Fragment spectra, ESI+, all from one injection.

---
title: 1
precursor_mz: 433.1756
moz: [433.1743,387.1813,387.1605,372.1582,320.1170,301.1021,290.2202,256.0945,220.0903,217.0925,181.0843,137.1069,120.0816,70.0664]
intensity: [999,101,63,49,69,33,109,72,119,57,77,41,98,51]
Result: Fragments with one fitting formula: 137.1069 C8H13N2+, 120.0816 C8H10N+. Often a marker: 120.0816 (phenylalanine immonium); isomers are possible. RT = 780 s

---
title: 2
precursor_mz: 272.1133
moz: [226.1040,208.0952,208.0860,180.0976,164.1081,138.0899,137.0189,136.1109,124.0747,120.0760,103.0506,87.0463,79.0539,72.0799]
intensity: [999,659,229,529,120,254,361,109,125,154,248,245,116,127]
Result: Tentative composition C12H18NO6+. This scan alone may not settle the call. RT = 781 s

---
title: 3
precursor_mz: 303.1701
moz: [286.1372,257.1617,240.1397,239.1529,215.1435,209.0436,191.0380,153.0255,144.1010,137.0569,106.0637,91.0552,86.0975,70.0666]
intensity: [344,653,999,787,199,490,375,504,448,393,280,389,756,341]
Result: C17H23N2O3+; most likely C17H22N2O3 as [M+H]+. No structure assigned. RT = 781 s

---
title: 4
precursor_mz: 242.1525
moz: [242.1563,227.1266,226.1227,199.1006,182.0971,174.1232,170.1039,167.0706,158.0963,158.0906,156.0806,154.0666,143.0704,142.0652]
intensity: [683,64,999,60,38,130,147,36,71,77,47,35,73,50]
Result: Formula candidates: C16H20NO+ (48% of fragment height). The first would be C16H19NO as [M+H]+. Under C16H20NO+: assigned ions: 226.1227 C15H16NO+, 158.0963 C11H12N+, 156.0806 C11H10N+, 142.0652 C10H8N+. RT = 782 s

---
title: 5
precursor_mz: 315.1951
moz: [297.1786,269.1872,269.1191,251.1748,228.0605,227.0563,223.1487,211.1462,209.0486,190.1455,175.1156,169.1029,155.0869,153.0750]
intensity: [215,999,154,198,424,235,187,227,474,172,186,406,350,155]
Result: C20H27O3+; most likely C20H26O3 as [M+H]+. No structure assigned. Some main peaks are unassigned, so the spectrum may be mixed. RT = 782 s

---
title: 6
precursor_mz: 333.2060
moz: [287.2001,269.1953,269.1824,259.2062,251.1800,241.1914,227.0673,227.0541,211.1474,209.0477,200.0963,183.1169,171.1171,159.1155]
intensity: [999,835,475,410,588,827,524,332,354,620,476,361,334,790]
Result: C20H29O4+; most likely C20H28O4 as [M+H]+. No structure assigned. Some main peaks are unassigned, so the spectrum may be mixed. RT = 783 s

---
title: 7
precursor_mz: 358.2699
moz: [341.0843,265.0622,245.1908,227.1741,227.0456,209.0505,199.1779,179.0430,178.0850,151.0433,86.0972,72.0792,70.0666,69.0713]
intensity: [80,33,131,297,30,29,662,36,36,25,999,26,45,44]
ann: [null,null,"C17H25O+ (loss of CH11N3O3)",null,null,null,null,null,null,null,"C5H12N+",null,null,null]
Result: Tentative composition C18H36N3O4+. This scan alone may not settle the call. (p = 0.73). RT = 783 s.
Structure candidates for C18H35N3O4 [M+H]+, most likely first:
- Ile-Ile-Ile, CCC(C)C(N)C(=O)NC(C(=O)NC(C(=O)O)C(C)CC)C(C)CC: 8%
- Leu-leu-leu, CC(C)CC(N)C(=O)NC(CC(C)C)C(=O)NC(CC(C)C)C(=O)O: 7%
- Ile-Leu-Leu, CCC(C)C(N)C(=O)NC(CC(C)C)C(=O)NC(CC(C)C)C(=O)O: 5%
- Ile-Ile-Leu, CCC(C)C(N)C(=O)NC(C(=O)NC(CC(C)C)C(=O)O)C(C)CC: 3%
- Leu-Ile-Ile, CCC(C)C(NC(=O)C(NC(=O)C(N)CC(C)C)C(C)CC)C(=O)O: 3%
- not listed: 74%

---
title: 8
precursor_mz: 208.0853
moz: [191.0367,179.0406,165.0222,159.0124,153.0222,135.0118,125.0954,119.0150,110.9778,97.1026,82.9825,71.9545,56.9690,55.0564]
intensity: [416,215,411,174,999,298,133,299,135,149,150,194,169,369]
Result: No confident match or formula. RT = 783 s

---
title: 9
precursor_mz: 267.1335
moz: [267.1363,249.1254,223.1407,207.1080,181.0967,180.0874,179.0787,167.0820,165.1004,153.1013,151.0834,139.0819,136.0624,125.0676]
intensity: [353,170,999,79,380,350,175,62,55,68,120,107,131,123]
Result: Tentative composition C13H19N2O4+. May be an in-source fragment. RT = 784 s

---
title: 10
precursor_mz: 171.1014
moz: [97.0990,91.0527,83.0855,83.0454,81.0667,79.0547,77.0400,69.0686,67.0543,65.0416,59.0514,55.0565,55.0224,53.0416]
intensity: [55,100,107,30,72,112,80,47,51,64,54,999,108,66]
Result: Composition C9H15O3+; not identified further. This scan alone may not settle the call. Some main peaks are unassigned, so the spectrum may be mixed. RT = 784 s

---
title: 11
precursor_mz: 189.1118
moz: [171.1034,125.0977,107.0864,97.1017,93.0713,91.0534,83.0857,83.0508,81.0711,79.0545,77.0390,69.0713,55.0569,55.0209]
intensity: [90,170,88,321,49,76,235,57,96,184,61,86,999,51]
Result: Composition C9H17O4+; not identified further. This scan alone may not settle the call. Some main peaks are unassigned, so the spectrum may be mixed. RT = 784 s

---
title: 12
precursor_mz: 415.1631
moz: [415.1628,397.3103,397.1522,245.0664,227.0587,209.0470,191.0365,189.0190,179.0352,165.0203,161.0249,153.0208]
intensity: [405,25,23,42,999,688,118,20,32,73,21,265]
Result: Reads as metal adduct ion. (p = 0.53). RT = 785 s

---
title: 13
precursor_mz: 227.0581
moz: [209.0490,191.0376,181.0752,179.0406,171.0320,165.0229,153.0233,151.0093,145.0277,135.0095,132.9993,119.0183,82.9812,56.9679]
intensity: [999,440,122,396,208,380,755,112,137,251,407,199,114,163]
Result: Probably not a sample metabolite as such: calcium adduct ion, CaC9H15O4+. This scan alone may not settle the call. (p = 0.84). RT = 786 s

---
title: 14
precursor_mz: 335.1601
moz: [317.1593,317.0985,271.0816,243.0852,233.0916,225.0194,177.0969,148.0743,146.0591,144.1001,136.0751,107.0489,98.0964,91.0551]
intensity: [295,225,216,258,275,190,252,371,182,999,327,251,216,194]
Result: Tentative composition C17H23N2O5+. RT = 786 s

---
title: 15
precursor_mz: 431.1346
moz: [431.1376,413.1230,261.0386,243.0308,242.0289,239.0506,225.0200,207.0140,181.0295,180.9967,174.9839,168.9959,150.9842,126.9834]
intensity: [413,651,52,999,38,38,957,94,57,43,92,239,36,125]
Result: Probably not a sample metabolite as such: iron adduct ion, FeC18H31O8+. (p = 0.52). RT = 786 s

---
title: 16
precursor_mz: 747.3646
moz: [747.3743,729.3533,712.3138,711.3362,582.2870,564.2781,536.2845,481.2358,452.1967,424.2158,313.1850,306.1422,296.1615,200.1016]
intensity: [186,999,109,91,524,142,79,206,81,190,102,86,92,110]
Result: Not annotated. RT = 786 s

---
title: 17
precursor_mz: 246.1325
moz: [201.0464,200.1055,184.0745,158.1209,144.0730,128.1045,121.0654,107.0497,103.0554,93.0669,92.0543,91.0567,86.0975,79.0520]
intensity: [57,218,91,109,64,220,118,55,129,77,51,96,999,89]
ann: [null,null,null,null,null,null,"C8H9O+ (loss of C3H11NO4)","C7H7O+ (loss of C4H13NO4)","C8H7+ (loss of C3H13NO5)",null,null,null,"C5H12N+ (loss of C6H8O5)",null]
Result: Tentative composition C11H20NO5+. The call may need more than this one scan. (p = 0.52). RT = 787 s

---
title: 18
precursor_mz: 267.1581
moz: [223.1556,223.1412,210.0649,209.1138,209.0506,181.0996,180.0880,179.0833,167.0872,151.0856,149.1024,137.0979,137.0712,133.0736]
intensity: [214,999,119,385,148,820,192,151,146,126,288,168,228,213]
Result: Not annotated. RT = 787 s

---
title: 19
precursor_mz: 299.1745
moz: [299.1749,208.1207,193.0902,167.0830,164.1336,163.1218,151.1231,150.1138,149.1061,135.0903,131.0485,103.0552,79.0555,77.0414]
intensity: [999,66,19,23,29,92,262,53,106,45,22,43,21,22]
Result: Fragments with one fitting formula: 151.1231 C9H15N2+, 103.0552 C8H7+. RT = 787 s

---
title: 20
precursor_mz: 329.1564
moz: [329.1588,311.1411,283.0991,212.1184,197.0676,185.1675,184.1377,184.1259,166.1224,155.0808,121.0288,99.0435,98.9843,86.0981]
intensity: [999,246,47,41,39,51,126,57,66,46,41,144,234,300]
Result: Unknown. RT = 787 s

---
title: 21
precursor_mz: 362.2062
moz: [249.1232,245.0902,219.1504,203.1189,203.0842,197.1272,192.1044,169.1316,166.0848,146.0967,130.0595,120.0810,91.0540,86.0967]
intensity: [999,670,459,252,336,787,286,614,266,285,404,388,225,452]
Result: Fragments with one fitting formula: 146.0967 C10H12N+, 120.0810 C8H10N+, 91.0540 C7H7+, 86.0967 C5H12N+. Often a marker: 120.0810 (phenylalanine immonium), 91.0540 (benzyl or tropylium), 86.0967 (leucine or isoleucine immonium); isomers are possible. RT = 787 s

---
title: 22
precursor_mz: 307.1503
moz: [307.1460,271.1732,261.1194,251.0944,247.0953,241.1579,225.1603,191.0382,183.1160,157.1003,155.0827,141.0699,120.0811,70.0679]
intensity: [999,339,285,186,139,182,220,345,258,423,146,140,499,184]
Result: Fragments with one fitting formula: 141.0699 C11H9+. RT = 788 s

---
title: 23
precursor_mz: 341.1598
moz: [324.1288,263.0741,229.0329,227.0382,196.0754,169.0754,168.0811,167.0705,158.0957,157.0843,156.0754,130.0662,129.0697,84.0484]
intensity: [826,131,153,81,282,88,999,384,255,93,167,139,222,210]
ann: [null,null,null,null,"C13H10NO+ (loss of C5H11N3O2)",null,"C12H10N+ (loss of C6H11N3O3)","C9H11O3+ (loss of C9H10N4)","C11H12N+ (loss of C7H9N3O3)",null,null,"C9H8N+","C10H9+",null]
Result: Tentative composition C18H21N4O3+. (p = 0.57). RT = 789 s

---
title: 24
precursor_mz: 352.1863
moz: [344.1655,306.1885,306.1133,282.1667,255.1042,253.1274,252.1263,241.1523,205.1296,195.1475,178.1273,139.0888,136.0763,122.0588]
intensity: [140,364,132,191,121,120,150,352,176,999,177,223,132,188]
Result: Fragments with one fitting formula: 136.0763 C8H10NO+. RT = 789 s

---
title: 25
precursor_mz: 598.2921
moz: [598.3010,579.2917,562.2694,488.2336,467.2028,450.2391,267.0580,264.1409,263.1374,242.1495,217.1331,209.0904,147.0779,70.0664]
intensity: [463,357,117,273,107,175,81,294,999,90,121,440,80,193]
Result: Fragments with one fitting formula: 70.0664 C4H8N+. Often a marker: 70.0664 (proline immonium); isomers are possible. RT = 789 s

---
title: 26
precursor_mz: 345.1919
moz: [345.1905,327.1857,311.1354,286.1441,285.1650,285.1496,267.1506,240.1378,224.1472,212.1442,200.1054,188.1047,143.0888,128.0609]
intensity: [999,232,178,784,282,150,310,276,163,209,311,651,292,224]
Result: Formula candidates: C18H25N4O3+ (59% of fragment height). RT = 790 s

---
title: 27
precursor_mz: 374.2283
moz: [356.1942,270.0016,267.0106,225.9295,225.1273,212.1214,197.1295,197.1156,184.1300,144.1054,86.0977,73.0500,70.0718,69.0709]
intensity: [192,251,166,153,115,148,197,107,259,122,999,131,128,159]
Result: Tentative composition C17H32N3O6+. This scan alone may not settle the call. RT = 790 s

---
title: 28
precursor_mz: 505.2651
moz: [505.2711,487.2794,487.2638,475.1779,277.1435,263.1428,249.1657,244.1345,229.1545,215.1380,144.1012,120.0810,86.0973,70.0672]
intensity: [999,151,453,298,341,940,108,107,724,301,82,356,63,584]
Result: Fragments with one fitting formula: 120.0810 C8H10N+, 86.0973 C5H12N+. Often a marker: 120.0810 (phenylalanine immonium); isomers are possible. RT = 791 s

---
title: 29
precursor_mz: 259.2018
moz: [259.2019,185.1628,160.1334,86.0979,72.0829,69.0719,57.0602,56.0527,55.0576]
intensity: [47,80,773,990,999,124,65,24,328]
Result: Composition C13H27N2O3+; not identified further. May be an in-source fragment. RT = 792 s

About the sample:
Source given for the study: vinegar
Mass spectrometer: Agilent 5977B,  TripleTOF5600
Material: commercial vinegar
Data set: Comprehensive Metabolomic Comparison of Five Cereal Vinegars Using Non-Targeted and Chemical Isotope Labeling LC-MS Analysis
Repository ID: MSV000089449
